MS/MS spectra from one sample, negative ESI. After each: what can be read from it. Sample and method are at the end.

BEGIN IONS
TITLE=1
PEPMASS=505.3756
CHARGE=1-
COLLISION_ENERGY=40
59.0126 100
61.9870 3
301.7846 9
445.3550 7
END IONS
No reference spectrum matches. Ranked ion formulas (unconfirmed): C28H49N4O4- (score 0.37, explains 56%). Elutes at 706 s.

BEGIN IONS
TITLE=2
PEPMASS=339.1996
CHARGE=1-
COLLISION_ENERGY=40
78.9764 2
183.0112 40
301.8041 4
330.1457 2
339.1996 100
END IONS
C19H31O3S-; most likely C19H32O3S as [M-H]-. No structure assigned. A better scan would help confirm this. Elutes at 707 s.
Possible structures for C19H32O3S [M-H]- (probability): 4-tridecylbenzenesulfonic acid, CCCCCCCCCCCCCc1ccc(S(=O)(=O)O)cc1: 0.28; other: 0.72
Fragment ions: 183.0112: C8H7O3S-; 339.1996: precursor

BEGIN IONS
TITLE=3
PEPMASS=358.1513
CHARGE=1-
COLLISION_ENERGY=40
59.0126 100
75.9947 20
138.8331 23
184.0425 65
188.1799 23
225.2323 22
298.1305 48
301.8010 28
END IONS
Ion formula probably C16H24NO8-. Elutes at 705 s.

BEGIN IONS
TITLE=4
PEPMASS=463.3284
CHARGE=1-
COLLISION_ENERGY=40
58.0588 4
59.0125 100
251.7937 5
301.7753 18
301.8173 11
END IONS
Ion formula probably C24H47O8-. A better scan would help confirm this. Elutes at 705 s.

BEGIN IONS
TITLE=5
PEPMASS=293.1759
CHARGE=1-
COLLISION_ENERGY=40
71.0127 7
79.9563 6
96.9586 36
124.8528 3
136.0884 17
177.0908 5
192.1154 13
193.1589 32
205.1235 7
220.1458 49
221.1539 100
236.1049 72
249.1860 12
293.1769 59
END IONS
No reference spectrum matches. No formula scored well. Mass differences fit CO2 to 249.1860. Elutes at 706 s.

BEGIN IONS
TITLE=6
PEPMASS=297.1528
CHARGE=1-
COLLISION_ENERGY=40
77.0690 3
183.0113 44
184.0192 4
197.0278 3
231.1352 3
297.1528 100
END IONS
Likely C10-LAS, CCCCCCC(CCC)c1ccc(S(=O)(=O)O)cc1 or a close isomer (C16H26O3S, [M-H]-). Elutes at 704 s.
Possible structures for C16H26O3S [M-H]- (probability): C10-LAS, CCCCCCC(CCC)c1ccc(S(=O)(=O)O)cc1: 0.09; 4-decan-3-ylbenzenesulfonic acid, CCCCCCCC(CC)c1ccc(S(=O)(=O)O)cc1: 0.05; other: 0.86
Fragment ions: 183.0113: C8H7O3S-; 197.0278: C9H9O3S-; 297.1528: precursor

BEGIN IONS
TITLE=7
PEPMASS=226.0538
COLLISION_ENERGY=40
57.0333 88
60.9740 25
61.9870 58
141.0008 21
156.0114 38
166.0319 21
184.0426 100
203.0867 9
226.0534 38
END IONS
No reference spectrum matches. No formula scored well. Mass differences fit C2H2O to 184.0426, C2H4O2 to 166.0319. Elutes at 707 s.

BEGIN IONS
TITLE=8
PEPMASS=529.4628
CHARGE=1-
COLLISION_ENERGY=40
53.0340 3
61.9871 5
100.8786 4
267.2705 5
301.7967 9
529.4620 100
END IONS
Ion formula probably C35H61O3-. Elutes at 704 s.

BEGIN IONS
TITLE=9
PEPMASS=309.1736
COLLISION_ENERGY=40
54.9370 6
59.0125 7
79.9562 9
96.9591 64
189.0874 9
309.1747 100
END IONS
Likely C12-ae1s (tentative), CCCCCCCCCCCCOCCOS(=O)(=O)O or a close isomer (C14H30O5S, [M-H]-). Class: Organic sulfuric acids and derivatives. A better scan would help confirm this. Elutes at 705 s.
Possible structures for C14H30O5S [M-H]- (probability): C12-ae1s (tentative), CCCCCCCCCCCCOCCOS(=O)(=O)O: 0.76; other: 0.24
Fragment ions: 96.9591: HO4S-; 309.1747: precursor

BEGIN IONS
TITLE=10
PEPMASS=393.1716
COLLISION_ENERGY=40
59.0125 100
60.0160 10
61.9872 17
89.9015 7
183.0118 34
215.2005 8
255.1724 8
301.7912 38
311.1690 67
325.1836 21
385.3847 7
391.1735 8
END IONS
Ion formula probably C19H30NaO5S-. This ion alone may not settle the call. The spectrum may be mixed. Elutes at 702 s.

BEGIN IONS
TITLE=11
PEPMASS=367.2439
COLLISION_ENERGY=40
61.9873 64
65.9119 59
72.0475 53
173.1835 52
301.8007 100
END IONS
Ion formula probably C19H40ClO2S-. This ion alone may not settle the call. Some main peaks are unassigned, so the spectrum may be mixed. Elutes at 702 s.

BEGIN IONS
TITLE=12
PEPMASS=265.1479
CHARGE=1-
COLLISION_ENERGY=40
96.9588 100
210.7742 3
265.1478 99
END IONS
Ion formula C12H25O4S-; adduct and structure open. A better scan would help confirm this. Elutes at 704 s.

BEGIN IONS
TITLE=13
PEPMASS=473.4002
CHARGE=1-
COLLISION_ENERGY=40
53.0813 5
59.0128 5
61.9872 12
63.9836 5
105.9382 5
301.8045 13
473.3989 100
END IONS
Ion formula probably C31H53O3-. A better scan would help confirm this. Elutes at 706 s.

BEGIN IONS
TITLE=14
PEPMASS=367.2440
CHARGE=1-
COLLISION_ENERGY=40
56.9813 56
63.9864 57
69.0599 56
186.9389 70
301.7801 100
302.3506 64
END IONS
Ion formula probably C19H40ClO2S-. This ion alone may not settle the call. Some main peaks are unassigned, so the spectrum may be mixed. Elutes at 707 s.

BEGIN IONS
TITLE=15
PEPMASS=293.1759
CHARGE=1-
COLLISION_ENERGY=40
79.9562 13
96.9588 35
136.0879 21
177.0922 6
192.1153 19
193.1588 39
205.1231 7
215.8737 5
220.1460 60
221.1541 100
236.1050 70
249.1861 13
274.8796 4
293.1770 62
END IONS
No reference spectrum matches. No formula scored well. Mass differences fit CO2 to 249.1861. Elutes at 702 s.

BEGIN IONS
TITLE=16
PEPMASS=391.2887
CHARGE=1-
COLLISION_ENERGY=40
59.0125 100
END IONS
Ion formula probably C21H43O4S-. This ion alone may not settle the call. Elutes at 703 s.

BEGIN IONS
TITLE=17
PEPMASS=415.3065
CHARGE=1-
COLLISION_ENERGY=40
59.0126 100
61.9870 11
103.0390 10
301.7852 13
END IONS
Ion formula probably C23H43O6-. A better scan would help confirm this. Elutes at 703 s.

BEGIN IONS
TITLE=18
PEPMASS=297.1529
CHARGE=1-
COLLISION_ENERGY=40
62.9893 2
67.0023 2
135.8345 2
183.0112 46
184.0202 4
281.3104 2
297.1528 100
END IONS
C16H25O3S-; most likely C16H26O3S as [M-H]-. No structure assigned. Class: Benzene and substituted derivatives. A better scan would help confirm this. Elutes at 708 s.
Possible structures for C16H26O3S [M-H]- (probability): 4-decan-3-ylbenzenesulfonic acid, CCCCCCCC(CC)c1ccc(S(=O)(=O)O)cc1: 0.17; 4-decan-2-ylbenzenesulfonic acid, CCCCCCCCC(C)c1ccc(S(=O)(=O)O)cc1: 0.06; 4-decylbenzenesulfonic acid, CCCCCCCCCCc1ccc(S(=O)(=O)O)cc1: 0.04; 4-decan-5-ylbenzenesulfonic acid, CCCCCC(CCCC)c1ccc(S(=O)(=O)O)cc1: 0.04; C10-LAS, CCCCCCC(CCC)c1ccc(S(=O)(=O)O)cc1: 0.03; other: 0.66
Fragment ions: 183.0112: C8H7O3S-; 297.1528: precursor

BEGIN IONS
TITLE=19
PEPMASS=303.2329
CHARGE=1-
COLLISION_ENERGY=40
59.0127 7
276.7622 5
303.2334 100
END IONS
Ion formula C20H31O2-; adduct and structure open. A better scan would help confirm this. Elutes at 703 s.

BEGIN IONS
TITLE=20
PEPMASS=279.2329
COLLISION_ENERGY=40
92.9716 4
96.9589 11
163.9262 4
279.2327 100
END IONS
Ion formula probably C18H31O2-. Elutes at 705 s.

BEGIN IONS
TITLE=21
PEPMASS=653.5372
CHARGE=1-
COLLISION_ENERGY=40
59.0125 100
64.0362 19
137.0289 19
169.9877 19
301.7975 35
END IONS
Ion formula probably C39H73O7-. A better scan would help confirm this. Elutes at 706 s.

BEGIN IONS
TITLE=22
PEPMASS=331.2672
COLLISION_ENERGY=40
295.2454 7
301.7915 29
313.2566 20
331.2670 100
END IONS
Ion formula probably C19H39O2S-. A better scan would help confirm this. Elutes at 701 s.

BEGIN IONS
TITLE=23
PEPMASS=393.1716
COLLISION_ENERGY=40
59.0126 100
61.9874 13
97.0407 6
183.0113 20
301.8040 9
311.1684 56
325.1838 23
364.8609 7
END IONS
Ion formula probably C19H30NaO5S-. This ion alone may not settle the call. The spectrum may be mixed. Elutes at 707 s.

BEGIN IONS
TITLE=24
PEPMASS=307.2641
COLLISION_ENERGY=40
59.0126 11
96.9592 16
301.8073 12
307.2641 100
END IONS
Ion formula probably C20H35O2-. Elutes at 707 s.

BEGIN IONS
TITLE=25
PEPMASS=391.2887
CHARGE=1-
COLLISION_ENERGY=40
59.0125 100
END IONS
Ion formula probably C21H43O4S-. This ion alone may not settle the call. Elutes at 707 s.

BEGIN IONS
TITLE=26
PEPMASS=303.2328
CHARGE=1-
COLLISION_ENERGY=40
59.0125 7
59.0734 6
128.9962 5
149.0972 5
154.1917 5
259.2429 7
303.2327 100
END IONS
C20H31O2-; most likely C20H32O2 as [M-H]-. No structure assigned. Elutes at 708 s.

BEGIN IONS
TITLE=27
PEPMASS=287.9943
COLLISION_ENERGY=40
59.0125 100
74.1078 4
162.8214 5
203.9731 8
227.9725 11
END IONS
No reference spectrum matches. Ranked ion formulas (unconfirmed): C8H8N3O5P2- (score 0.13, explains 64%). Mass differences fit C2H4O2 to 227.9725. Elutes at 706 s.

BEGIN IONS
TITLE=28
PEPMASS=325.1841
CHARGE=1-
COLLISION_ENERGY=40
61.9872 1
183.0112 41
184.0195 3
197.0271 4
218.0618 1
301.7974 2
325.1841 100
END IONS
C18H29O3S-; most likely C18H30O3S as [M-H]-. No structure assigned. Class: Benzene and substituted derivatives. A better scan would help confirm this. Elutes at 706 s.
Possible structures for C18H30O3S [M-H]- (probability): 4-dodecan-3-ylbenzenesulfonic acid, CCCCCCCCCC(CC)c1ccc(S(=O)(=O)O)cc1: 0.16; 4-dodecan-6-ylbenzenesulfonic acid, CCCCCCC(CCCCC)c1ccc(S(=O)(=O)O)cc1: 0.11; 4-dodecan-2-ylbenzenesulfonic acid, CCCCCCCCCCC(C)c1ccc(S(=O)(=O)O)cc1: 0.06; Dodecylbenzenesulfonic acid, CCCCCCCCCCCCc1ccc(S(=O)(=O)O)cc1: 0.05; other: 0.62
Fragment ions: 183.0112: C8H7O3S-; 197.0271: C9H9O3S-; 325.1841: precursor

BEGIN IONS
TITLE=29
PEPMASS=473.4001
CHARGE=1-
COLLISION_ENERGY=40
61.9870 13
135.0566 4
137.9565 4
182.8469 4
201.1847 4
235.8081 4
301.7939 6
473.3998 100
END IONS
Ion formula probably C31H53O3-. A better scan would help confirm this. Elutes at 702 s.

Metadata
Acquired on: Thermo Q Exactive HF hybrid Orbitrap
Run type: blank
Dataset: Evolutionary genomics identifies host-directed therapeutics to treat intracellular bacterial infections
